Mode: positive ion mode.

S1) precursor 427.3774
strong (>30%): 203.1278 [C10H19O4+] 139.1118 [C9H15O+]
medium (5-30%): 123.0417 237.1099 121.1013 [C9H13+] 197.0788 193.0836 223.0942 209.0787 81.0700 [C6H9+] 185.1170 [C10H17O3+] 195.0993 267.1203 181.0833 123.0805 [C8H11O+] 137.0573 97.0648 [C6H9O+] 97.1013 [C7H13+]
weak (<5%): 121.0625 95.0857 [C7H11+] 111.1168 [C8H15+] 295.1501 255.1201 149.0961 251.1267 125.0210 109.1014 179.1042
Interpretation: Ion formula probably C26H51O4+. Class: Fatty Acyls. Retention 387 s.
Candidates for C26H50O4 [M+H]+, with the chance of each: Dioctyl sebacate, CCCCCCCCOC(=O)CCCCCCCCC(=O)OCCCCCCCC: 0.23; 10-hexadecoxy-10-oxodecanoic acid, CCCCCCCCCCCCCCCCOC(=O)CCCCCCCCC(=O)O: 0.06; none of these: 0.71

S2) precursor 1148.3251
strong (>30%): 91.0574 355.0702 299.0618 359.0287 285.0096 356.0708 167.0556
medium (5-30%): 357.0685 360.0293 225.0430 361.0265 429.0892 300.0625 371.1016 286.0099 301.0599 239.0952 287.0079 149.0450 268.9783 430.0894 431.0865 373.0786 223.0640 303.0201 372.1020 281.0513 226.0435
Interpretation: Likely siloxane background ion. Retention 390 s.

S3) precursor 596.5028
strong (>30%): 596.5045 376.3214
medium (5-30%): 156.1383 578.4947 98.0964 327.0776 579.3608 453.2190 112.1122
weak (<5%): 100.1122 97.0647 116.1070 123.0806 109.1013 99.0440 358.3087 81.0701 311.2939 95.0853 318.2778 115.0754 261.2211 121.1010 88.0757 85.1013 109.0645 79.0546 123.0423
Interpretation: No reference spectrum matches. Formula candidates: C32H71NO6P+ 0.82; C39H66NO3+ 0.15. Assuming C32H71NO6P+: peaks explained: 578.4947 C32H69NO5P+, 318.2778 C21H36NO+, 311.2939 C20H39O2+, 261.2211 C18H29O+, 156.1383 C9H18NO+, 123.0806 C8H11O+, 121.1010 C9H13+, 116.1070 C6H14NO+, 115.0754 C6H11O2+, 112.1122 C7H14N+, 109.1013 C8H13+, 109.0645 C7H9O+, 100.1122 C6H14N+, 99.0440 C5H7O2+, 98.0964 C6H12N+, 97.0647 C6H9O+, 95.0853 C7H11+, 88.0757 C4H10NO+, 85.1013 C6H13+, 81.0701 C6H9+, 79.0546 C6H7+. Neutral losses: H2O to 578.4947. Retention 411 s.

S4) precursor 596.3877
strong (>30%): 579.3600 [C36H52O4P+] 327.0782 453.2193 [C27H34O4P+]
medium (5-30%): 376.3216 85.1013 [C6H13+] 156.1387 [C9H18NO+] 98.0964
weak (<5%): 578.4919 97.0649 109.1013 123.1169 251.0467 123.0806 116.1077 97.1010 95.0858 112.1123 101.0599 113.0597 81.0701 91.0544 261.2217 109.0650 318.2797 85.0648 83.0856 115.0754 100.1119
Interpretation: Ion C36H55NO4P+, likely [M+NH4]+ of C36H51O4P; structure open. Class: Organic phosphoric acids and derivatives. Retention 404 s.

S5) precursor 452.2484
strong (>30%): 97.0649 [C6H9O+] 99.0442 [C5H7O2+] 113.0597 [C6H9O2+] 123.0804 [C8H11O+] 101.0598 [C5H9O2+]
medium (5-30%): 141.0909 [C8H13O2+] 95.0856 [C7H11+] 85.0650 [C5H9O+] 115.0753 [C6H11O2+] 111.0804 [C7H11O+] 81.0698 [C6H9+] 99.0805 [C6H11O+] 452.2424 93.0699 [C7H9+] 109.0648 [C7H9O+] 137.0953 [C9H13O+] 109.1009 [C8H13+] 121.1011 [C9H13+] 131.0709 [C6H11O3+] 139.0752 [C8H11O2+] 95.0493 [C6H7O+] 123.1171 [C9H15+] 107.0857 [C8H11+] 83.0856 [C6H11+] 89.0596 [C4H9O2+] 79.0545 [C6H7+] 83.0491 [C5H7O+] 123.0412
Interpretation: Ion C20H38NO10+, likely [M+NH4]+ of C20H34O10; structure open. Retention 430 s.

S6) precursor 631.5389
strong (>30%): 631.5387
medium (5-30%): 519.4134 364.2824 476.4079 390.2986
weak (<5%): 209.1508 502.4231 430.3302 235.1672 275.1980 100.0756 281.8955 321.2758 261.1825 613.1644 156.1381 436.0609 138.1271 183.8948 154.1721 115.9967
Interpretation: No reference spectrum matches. Formula candidates: C39H71N2O4+ 0.08. Retention 466 s.

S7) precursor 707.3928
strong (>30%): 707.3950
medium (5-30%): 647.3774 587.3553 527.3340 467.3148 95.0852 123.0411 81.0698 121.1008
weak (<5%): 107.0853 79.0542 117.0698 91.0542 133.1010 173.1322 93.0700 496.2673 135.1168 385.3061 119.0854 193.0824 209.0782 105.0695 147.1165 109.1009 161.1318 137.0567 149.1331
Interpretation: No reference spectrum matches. No formula scored well. Neutral losses: C6H12O6 to 527.3340. Small ions: 149.1331 C11H17+, 93.0700 C7H9+. Retention 340 s.

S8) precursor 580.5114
strong (>30%): 85.1013 [C6H13+] 117.0913 [C6H13O2+]
medium (5-30%): 97.0647 [C6H9O+] 255.2698 [C17H35O+] 313.3108 [C20H41O2+] 95.0856 [C7H11+] 97.1012 [C7H13+] 326.3434 123.0804 [C8H11O+] 99.0443 [C5H7O2+] 99.1166 [C7H15+] 113.1327 [C8H17+] 83.0857 [C6H11+] 89.0600 111.1170 [C8H15+] 113.0595 [C6H9O2+] 103.0755 [C5H11O2+] 123.0419 175.1326 [C9H19O3+] 125.1326 [C9H17+] 101.0595 [C5H9O2+] 109.1012 [C8H13+] 197.2270 [C14H29+] 115.0759 [C6H11O2+] 169.0858 [C9H13O3+] 545.5927 431.4633 [C31H59+] 442.2760
Interpretation: Ion C32H70NO7+, likely [M+NH4]+ of C32H66O7; structure open. Class: Organooxygen compounds. Retention 392 s.
Candidates for C32H66O7 [M+NH4]+, with the chance of each: CCCCCCCCCCCCCCOCC(C)OCC(C)OCC(C)OCC(C)OCC(C)OCC(C)O (in silico): 0.19; none of these: 0.81

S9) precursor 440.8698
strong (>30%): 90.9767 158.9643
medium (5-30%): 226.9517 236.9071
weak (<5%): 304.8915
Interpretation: Likely inorganic or metal-containing ion. Retention 468 s.

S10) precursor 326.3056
strong (>30%): 326.3061 [C20H40NO2+ precursor] 83.0857 [C6H11+] 97.1012 [C7H13+] 95.0855 [C7H11+] 81.0700 [C6H9+] 245.2264 [C18H29+] 281.2475 [C18H33O2+] 109.1012 [C8H13+]
medium (5-30%): 133.1011 [C10H13+] 147.1167 [C11H15+] 111.1168 [C8H15+] 263.2370 [C18H31O+] 119.0855 [C9H11+] 85.1013 [C6H13+] 123.1168 [C9H15+] 267.2683 [C18H35O+] 137.0961 [C9H13O+] 151.1118 [C10H15O+] 121.1012 [C9H13+] 161.1325 [C12H17+] 163.1481 [C12H19+] 175.1481 [C13H19+] 308.2949 [C20H38NO+] 107.0855 [C8H11+] 149.1324 [C11H17+] 165.1273 [C11H17O+] 93.0699 [C7H9+] 135.1167 [C10H15+]
Interpretation: Ion C20H40NO2+, likely [M+H]+ of C20H39NO2; structure open. Retention 345 s.

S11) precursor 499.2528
strong (>30%): 123.0416 [C5H8NaO2+] 237.1104 499.2476 [C23H40NaO10+ precursor] 90.9768 195.0991 [C9H16NaO3+] 181.0836 [C8H14NaO3+] 137.0572 [C6H10NaO2+] 311.1463 179.0679 [C8H12NaO3+]
medium (5-30%): 226.9513 158.9645 193.0831 [C9H14NaO3+] 295.1516 251.1252 [C12H20NaO4+] 197.0788 [C8H14NaO4+] 235.1310 177.0887 [C9H14NaO2+] 425.2133 369.1881 309.1675 351.1777 [C17H28NaO6+] 121.0624 [C6H10NaO+] 223.0948 253.1052 209.0777 [C9H14NaO4+] 267.1211 123.0804 [C8H11O+] 293.1384 [C14H22NaO5+]
Interpretation: Ion formula probably C23H40NaO10+. Retention 381 s.

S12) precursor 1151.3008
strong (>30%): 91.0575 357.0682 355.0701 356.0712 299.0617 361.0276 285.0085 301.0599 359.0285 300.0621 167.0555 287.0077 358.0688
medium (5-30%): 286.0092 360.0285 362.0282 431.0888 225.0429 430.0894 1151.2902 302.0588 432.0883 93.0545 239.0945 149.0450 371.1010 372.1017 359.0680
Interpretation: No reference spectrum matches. No formula scored well. Small ions: 93.0545 C3H9O3+. Retention 392 s.

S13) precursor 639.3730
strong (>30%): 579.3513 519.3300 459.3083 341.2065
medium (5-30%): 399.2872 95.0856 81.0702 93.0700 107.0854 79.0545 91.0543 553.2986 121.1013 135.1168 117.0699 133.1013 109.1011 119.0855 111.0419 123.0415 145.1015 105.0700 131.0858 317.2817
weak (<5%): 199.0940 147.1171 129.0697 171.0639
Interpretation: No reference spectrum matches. No formula scored well. Neutral losses: C2H4O2 to 579.3513, C6H12O6 to 459.3083. Small ions: 145.1015 C11H13+, 133.1013 C10H13+, 131.0858 C10H11+, 121.1013 C9H13+, 105.0700 C8H9+, 95.0856 C7H11+, 93.0700 C7H9+, 91.0543 C7H7+, 81.0702 C6H9+, 79.0545 C6H7+. Retention 321 s.

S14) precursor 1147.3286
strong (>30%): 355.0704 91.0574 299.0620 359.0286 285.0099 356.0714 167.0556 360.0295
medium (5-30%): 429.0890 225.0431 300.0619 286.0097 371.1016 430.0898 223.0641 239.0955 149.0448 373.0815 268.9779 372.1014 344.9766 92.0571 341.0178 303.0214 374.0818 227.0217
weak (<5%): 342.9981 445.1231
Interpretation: Likely siloxane background ion. Retention 399 s.

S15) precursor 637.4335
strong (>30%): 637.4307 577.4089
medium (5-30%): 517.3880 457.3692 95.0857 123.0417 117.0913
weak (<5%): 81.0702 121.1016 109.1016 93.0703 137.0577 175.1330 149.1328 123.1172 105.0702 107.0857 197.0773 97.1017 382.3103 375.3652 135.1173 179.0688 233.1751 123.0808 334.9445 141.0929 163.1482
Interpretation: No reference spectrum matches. No formula scored well. Neutral losses: C2H4O2 to 577.4089, C6H12O6 to 457.3692. Small ions: 149.1328 C11H17+, 135.1173 C10H15+, 123.1172 C9H15+, 121.1016 C9H13+, 109.1016 C8H13+, 107.0857 C8H11+, 105.0702 C8H9+, 97.1017 C7H13+, 95.0857 C7H11+, 93.0703 C7H9+, 81.0702 C6H9+. Retention 345 s.

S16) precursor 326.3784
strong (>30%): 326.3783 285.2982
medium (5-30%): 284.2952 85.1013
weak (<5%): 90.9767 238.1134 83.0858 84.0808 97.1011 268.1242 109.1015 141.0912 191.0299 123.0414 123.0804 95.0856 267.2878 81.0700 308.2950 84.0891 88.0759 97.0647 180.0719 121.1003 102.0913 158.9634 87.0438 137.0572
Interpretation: Ion formula probably C22H48N+. Retention 367 s.

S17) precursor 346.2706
strong (>30%): 346.2722 [C20H37NNaO2+ precursor]
medium (5-30%): 209.1901 [C14H25O+] 191.1794 [C14H23+] 109.1013 [C8H13+] 95.0856 [C7H11+] 135.1169 [C10H15+] 81.0701 [C6H9+]
weak (<5%): 121.1011 [C9H13+] 269.2114 127.1118 [C8H15O+] 83.0857 [C6H11+] 107.0856 [C8H11+] 149.1326 [C11H17+] 123.1168 [C9H15+] 93.0699 [C7H9+] 113.0961 [C7H13O+] 97.0649 [C6H9O+] 305.1893 105.0700 [C8H9+] 331.2173 99.0806 [C6H11O+] 230.1060 151.1482 [C11H19+] 123.0803 [C8H11O+] 97.1013 [C7H13+] 85.0649 [C5H9O+] 329.2134 101.0598 [C5H9O2+]
Interpretation: Ion formula probably C20H37NNaO2+. Another ion of the same compound would help confirm this. Retention 315 s.

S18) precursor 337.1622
strong (>30%): 337.1621 [C16H26NaO6+ precursor]
medium (5-30%): 279.1204 123.0418 [C5H8NaO2+] 235.1313 279.1561 [C14H24NaO4+] 193.0838 [C9H14NaO3+] 223.0938 [C10H16NaO4+] 249.1455 [C13H22NaO3+] 277.1418 [C14H22NaO4+] 125.0212 [C4H6NaO3+]
weak (<5%): 249.1097 [C12H18NaO4+] 123.0803 [C8H11O+] 221.1146 [C11H18NaO3+] 177.0885 [C9H14NaO2+] 97.0648 [C6H9O+] 237.1100 [C11H18NaO4+] 291.1209 [C14H20NaO5+] 263.1622 [C14H24NaO3+] 163.0733 [C8H12NaO2+] 179.0684 [C8H12NaO3+] 209.0780 [C9H14NaO4+] 165.0899 132.9870 165.0522 [C7H10NaO3+] 121.1010 [C9H13+] 95.0856 [C7H11+] 109.1012 [C8H13+] 219.0999
Interpretation: Ion C16H26NaO6+, likely [M+Na]+ of C16H26O6; structure open. Retention 423 s.

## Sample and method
Sample origin: Marinobacter
Acquired on: Q Exactive
Preparation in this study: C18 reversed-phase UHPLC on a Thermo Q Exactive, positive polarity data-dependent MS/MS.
Study: Bacterial inhibitory zone exp 20190118
Accession: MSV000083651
